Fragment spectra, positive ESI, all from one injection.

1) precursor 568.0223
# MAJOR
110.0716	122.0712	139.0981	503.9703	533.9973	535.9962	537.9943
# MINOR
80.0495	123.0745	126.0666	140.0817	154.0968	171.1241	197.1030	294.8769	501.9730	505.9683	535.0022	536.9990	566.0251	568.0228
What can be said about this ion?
Neutral losses: CH4O to 535.9962. Fragments with one fitting formula: 171.1241 C7H15N4O+, 140.0817 C6H10N3O+, 139.0981 C6H11N4+, 122.0712 C6H8N3+, 110.0716 C5H8N3+, 80.0495 C5H6N+. Possible markers: 110.0716 (histidine immonium). tR 423 s.

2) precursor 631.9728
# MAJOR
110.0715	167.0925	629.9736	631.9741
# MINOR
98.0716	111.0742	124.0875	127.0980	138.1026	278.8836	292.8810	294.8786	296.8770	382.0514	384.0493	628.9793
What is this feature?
Fragments with one fitting formula: 124.0875 C6H10N3+, 110.0715 C5H8N3+. Possible markers: 110.0715 (histidine immonium). tR 423 s.

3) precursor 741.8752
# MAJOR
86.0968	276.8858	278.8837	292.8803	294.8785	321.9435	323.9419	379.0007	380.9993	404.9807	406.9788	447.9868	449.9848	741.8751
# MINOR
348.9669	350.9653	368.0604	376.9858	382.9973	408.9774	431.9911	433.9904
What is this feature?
Fragments with one fitting formula: 86.0968 C5H12N+. Possible markers: 86.0968 (leucine or isoleucine immonium). tR 426 s.

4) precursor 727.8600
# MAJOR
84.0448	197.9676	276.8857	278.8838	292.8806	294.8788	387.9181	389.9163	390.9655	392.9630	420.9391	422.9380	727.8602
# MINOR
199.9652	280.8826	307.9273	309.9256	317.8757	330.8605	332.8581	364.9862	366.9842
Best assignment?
Fragments with one fitting formula: 84.0448 C4H6NO+. Possible markers: 84.0448 (glutamate or glutamine fragment). tR 427 s.

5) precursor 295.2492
# MAJOR
110.0714 [C5H8N3+]	293.2336	295.2491 [C16H31N4O+ precursor]
# MINOR
98.0717	111.0743
Annotation?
Likely formula C16H30N4O ([M+H]+, ion C16H31N4O+). (p = 0.84). tR 430 s.

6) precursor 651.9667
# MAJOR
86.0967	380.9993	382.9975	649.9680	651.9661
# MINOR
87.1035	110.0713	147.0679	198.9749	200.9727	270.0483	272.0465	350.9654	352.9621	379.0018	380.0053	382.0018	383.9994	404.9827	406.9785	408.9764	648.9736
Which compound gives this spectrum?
Best ion formula, uncertain: C22H29Br3N3O5+. Another ion of the same compound would help confirm this. tR 432 s.

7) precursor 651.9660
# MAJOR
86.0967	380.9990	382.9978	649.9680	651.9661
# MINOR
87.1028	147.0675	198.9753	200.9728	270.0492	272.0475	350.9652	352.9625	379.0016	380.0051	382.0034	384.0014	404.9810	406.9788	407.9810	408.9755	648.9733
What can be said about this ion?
Best ion formula, uncertain: C22H29Br3N3O5+. Another ion of the same compound would help confirm this. tR 433 s.

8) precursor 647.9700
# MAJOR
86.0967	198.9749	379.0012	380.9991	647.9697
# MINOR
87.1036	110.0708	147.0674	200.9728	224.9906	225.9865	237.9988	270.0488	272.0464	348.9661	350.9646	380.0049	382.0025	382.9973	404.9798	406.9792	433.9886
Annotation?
Best ion formula, uncertain: C23H29Br3N3O4+. tR 433 s.

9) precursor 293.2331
# MAJOR
110.0714 [C5H8N3+]	293.2332 [C16H29N4O+ precursor]
# MINOR
83.0608	83.0861	93.0449	98.0716	111.0743	167.1426
Best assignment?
Likely formula C16H28N4O ([M+H]+, ion C16H29N4O+). (p = 0.86). tR 434 s.

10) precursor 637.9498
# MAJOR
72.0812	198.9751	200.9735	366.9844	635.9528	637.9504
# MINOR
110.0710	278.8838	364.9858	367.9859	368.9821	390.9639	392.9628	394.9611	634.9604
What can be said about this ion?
Likely inorganic or metal-containing ion. (p = 0.80). tR 435 s.

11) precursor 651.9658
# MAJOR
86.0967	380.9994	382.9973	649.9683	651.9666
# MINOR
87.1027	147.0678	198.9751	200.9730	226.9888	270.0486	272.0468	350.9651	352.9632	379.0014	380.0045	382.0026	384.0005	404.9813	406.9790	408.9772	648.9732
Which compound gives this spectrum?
Best ion formula, uncertain: C22H29Br3N3O5+. Another ion of the same compound would help confirm this. tR 438 s.

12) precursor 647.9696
# MAJOR
86.0968 [C5H12N+]	198.9751 [C8H8BrO+]	379.0014 [C13H21Br2N2O+]	380.9994	647.9702 [C23H29Br3N3O4+ precursor]
# MINOR
87.1035	147.0678	200.9731	224.9905	225.9875	226.9889	270.0490 [C12H17BrNO+]	272.0473	348.9673	350.9654	380.0048	382.0025	382.9975 [C12H21Br2N2O2+]	404.9807 [C14H19Br2N2O2+]	406.9786	408.9770	433.9894
What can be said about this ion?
Best ion formula, uncertain: C23H29Br3N3O4+. (p = 0.87). tR 438 s.

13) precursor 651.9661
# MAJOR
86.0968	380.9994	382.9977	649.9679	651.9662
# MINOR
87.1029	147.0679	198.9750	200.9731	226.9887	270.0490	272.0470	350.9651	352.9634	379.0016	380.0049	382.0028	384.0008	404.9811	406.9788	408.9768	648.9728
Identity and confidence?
Best ion formula, uncertain: C22H29Br3N3O5+. Another ion of the same compound would help confirm this. tR 439 s.

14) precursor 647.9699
# MAJOR
86.0968 [C5H12N+]	198.9750	379.0014 [C13H21Br2N2O+]	380.9991	647.9700 [C23H29Br3N3O4+ precursor]
# MINOR
87.1033	147.0678	200.9731	224.9909 [C10H10BrO+]	226.9886	270.0491 [C12H17BrNO+]	272.0474	348.9670	350.9650	380.0047	382.0033	382.9977 [C12H21Br2N2O2+]	404.9803 [C14H19Br2N2O2+]	406.9788	408.9772	431.9912	433.9908
Best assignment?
Best ion formula, uncertain: C23H29Br3N3O4+. (p = 0.87). tR 439 s.

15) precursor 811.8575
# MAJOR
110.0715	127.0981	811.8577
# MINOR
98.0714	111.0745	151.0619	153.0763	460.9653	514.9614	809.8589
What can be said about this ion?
Fragments with one fitting formula: 127.0981 C5H11N4+, 110.0715 C5H8N3+, 98.0714 C4H8N3+. Possible markers: 110.0715 (histidine immonium). tR 440 s.

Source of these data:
Organism or sample type: Suberea (sponge)
Extract: dichloromethane-methanol (1:1)
Setting: Solomon Islands
Method: C18 reversed phase, positive ESI, Bruker ImpactII Qq-TOF
Material: frozen sponge tissue
Dataset: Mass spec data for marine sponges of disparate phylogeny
